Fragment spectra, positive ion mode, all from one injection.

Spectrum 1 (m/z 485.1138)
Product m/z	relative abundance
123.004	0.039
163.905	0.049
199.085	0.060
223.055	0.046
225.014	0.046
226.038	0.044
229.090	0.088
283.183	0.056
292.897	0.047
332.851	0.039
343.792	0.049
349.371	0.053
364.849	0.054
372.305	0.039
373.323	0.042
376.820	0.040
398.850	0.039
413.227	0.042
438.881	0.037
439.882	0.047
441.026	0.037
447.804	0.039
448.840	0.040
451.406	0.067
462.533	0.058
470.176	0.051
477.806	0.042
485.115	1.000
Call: Ion formula probably C23H21F3N2NaO3S+. This ion alone may not settle the call. Observed at 548 s.

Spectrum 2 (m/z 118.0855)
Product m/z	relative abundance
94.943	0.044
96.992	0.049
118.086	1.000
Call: Composition C5H12NO2+; not identified further. A better scan would help confirm this. Observed at 550 s.

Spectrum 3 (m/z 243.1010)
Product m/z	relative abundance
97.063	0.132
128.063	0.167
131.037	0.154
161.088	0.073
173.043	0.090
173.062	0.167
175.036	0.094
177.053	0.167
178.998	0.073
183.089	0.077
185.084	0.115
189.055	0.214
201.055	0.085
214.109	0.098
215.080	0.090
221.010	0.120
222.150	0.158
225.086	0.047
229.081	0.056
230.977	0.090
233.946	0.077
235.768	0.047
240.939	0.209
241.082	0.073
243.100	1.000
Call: Ion formula probably C15H15O3+. Observed at 552 s.

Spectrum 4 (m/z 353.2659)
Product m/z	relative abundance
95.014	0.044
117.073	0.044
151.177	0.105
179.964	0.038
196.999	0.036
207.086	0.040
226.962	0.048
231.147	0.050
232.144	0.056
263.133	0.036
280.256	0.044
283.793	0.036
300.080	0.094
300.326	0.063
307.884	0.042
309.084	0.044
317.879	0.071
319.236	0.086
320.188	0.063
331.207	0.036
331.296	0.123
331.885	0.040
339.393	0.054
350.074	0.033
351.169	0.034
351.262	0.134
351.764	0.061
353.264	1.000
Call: Composition C19H38NaO4+; not identified further. This ion alone may not settle the call. Observed at 561 s.

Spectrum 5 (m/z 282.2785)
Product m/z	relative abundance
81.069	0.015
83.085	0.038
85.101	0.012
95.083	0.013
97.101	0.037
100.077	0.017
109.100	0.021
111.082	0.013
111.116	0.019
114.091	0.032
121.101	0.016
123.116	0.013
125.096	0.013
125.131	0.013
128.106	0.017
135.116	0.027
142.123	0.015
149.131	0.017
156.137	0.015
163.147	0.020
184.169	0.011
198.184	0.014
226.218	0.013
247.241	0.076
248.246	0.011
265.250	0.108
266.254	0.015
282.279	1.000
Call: A weak lead: FA 18:1 amide, C18H35NO, [M+H]+. Observed at 562 s.
Peak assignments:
- 282.279 C18H36NO+ precursor
- 265.250 C18H33O+
- 247.241 C18H31+
- 226.218 C14H28NO+
- 198.184 C12H24NO+
- 184.169 C11H22NO+
- 156.137 C9H18NO+
- 149.131 C11H17+
- 142.123 C8H16NO+
- 135.116 C10H15+
- 128.106 C7H14NO+
- 125.131 C9H17+
- 125.096 C8H13O+
- 123.116 C9H15+
- 121.101 C9H13+
- 114.091 C6H12NO+
- 111.116 C8H15+
- 111.082 C7H11O+
- 109.100 C8H13+
- 100.077 C5H10NO+
- 97.101 C7H13+
- 85.101 C6H13+
- 83.085 C6H11+
- 81.069 C6H9+

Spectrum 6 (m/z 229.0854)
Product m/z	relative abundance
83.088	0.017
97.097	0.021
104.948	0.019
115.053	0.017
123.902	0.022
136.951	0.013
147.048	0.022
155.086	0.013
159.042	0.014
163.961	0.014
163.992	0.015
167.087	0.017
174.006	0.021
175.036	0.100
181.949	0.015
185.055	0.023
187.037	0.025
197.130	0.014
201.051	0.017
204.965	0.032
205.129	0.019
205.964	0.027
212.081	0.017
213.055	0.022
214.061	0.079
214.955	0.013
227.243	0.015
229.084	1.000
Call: Mass differences fit C3H6 to 187.037, C2H2O3 to 155.086. By mass alone: 155.086 C12H11+. Observed at 566 s.

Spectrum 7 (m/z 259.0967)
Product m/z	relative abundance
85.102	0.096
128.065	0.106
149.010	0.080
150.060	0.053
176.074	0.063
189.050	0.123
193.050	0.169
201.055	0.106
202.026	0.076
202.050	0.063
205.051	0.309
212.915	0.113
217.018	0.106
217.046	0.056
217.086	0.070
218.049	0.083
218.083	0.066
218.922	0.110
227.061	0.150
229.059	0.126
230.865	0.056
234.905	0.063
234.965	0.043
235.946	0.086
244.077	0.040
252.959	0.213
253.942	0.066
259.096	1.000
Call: Ion formula probably C15H15O4+. Observed at 569 s.

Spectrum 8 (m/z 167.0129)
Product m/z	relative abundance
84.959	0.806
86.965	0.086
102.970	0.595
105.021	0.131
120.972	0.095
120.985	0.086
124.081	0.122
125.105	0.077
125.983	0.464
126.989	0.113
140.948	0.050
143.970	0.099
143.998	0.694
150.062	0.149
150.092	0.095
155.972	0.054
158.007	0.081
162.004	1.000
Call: Reads as calcium adduct ion (CaC5H7N2O2+). Observed at 570 s.

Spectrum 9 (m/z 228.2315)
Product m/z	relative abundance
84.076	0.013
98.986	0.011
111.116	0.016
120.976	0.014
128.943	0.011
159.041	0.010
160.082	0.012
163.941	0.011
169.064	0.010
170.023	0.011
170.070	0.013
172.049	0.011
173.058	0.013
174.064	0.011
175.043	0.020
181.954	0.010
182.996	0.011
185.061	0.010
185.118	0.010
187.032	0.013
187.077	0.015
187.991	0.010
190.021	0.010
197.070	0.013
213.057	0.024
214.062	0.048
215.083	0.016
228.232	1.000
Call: Ion formula probably C14H30NO+. A better scan would help confirm this. Observed at 571 s.

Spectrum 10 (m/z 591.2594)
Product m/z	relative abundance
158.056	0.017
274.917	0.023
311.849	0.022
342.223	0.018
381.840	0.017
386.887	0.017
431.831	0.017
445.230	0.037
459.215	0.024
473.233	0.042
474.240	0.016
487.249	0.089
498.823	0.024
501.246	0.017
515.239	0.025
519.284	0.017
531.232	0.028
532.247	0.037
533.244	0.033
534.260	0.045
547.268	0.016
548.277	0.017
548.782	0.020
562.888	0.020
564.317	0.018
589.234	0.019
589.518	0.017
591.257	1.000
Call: Mass differences fit CO2 to 547.268, C5H8O4 to 459.215. Observed at 591 s.

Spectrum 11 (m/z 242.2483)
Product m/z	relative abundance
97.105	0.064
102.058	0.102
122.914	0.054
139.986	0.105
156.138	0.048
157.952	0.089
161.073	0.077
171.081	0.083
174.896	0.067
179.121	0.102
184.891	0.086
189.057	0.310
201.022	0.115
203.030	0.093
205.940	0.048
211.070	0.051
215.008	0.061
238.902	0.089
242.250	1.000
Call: Ion formula probably C15H32NO+. A better scan would help confirm this. Observed at 597 s.

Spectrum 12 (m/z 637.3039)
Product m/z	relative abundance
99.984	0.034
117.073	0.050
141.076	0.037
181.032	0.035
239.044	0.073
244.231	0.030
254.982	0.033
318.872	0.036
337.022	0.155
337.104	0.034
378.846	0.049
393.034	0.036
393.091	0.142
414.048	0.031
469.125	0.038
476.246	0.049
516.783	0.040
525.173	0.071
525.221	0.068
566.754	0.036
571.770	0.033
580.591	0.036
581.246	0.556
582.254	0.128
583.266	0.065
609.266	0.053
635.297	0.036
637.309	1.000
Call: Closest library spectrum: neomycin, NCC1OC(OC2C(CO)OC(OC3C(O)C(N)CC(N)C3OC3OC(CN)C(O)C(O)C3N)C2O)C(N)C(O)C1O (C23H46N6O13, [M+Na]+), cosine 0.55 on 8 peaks; too weak to name it. Observed at 598 s.

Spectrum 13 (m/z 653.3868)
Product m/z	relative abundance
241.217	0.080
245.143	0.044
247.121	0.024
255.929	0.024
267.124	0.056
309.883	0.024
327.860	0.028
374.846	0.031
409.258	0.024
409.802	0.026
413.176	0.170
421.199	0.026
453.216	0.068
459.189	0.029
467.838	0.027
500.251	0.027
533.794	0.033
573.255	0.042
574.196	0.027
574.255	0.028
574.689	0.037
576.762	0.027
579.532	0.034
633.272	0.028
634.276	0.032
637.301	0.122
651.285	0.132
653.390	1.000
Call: Composition C33H58NaO11+; not identified further. A better scan would help confirm this. Observed at 600 s.

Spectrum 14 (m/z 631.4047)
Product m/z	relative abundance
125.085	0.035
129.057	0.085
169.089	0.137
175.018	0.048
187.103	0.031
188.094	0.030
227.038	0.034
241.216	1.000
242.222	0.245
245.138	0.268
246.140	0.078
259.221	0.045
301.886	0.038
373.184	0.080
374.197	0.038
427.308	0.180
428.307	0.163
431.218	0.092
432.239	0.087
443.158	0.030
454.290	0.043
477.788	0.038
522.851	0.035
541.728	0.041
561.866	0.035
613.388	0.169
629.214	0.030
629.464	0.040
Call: C33H59O11+; most likely C33H58O11 as [M+H]+. No structure assigned. This ion alone may not settle the call. Observed at 600 s.
Peak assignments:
- 613.388 C33H57O10+
- 427.308 C24H43O6+
- 373.184 C18H29O8+
- 245.138 C12H21O5+
- 241.216 C15H29O2+

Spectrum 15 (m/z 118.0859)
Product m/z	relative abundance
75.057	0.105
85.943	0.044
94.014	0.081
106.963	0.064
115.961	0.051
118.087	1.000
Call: Ion formula probably C5H12NO2+. Observed at 600 s.

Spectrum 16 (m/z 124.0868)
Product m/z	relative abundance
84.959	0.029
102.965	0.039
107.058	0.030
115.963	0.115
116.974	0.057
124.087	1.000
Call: Ion formula probably C6H10N3+. A better scan would help confirm this. Observed at 602 s.

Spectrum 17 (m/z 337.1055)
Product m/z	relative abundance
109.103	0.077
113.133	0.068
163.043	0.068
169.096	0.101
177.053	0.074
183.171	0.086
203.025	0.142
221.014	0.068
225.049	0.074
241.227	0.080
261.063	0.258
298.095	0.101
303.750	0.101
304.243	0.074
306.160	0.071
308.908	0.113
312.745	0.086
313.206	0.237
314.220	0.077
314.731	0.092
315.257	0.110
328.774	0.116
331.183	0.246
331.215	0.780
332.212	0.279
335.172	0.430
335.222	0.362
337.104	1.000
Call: By mass alone: 113.133 C8H17+, 109.103 C8H13+. Observed at 604 s.

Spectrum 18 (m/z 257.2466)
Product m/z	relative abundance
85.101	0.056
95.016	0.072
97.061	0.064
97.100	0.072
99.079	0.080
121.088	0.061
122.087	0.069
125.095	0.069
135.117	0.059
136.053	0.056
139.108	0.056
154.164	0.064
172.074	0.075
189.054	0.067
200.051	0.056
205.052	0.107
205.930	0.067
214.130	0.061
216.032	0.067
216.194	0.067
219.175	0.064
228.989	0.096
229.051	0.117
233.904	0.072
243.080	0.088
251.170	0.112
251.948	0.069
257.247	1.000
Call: Composition C16H33O2+; not identified further. A better scan would help confirm this. Observed at 606 s.

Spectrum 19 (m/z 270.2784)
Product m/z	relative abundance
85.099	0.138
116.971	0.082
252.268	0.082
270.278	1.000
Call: C17H36NO+; most likely C17H35NO as [M+H]+. No structure assigned. Observed at 606 s.

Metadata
Species: Citrus sinensis
Acquired on: maXis 4G
Preparation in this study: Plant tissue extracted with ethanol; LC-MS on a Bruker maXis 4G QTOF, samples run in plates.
Material: Budwood
Health: Sick
Strain: Parson Brown
Genotype: rootstock: Sour Orange
Hlb disease rating: 3.5
Data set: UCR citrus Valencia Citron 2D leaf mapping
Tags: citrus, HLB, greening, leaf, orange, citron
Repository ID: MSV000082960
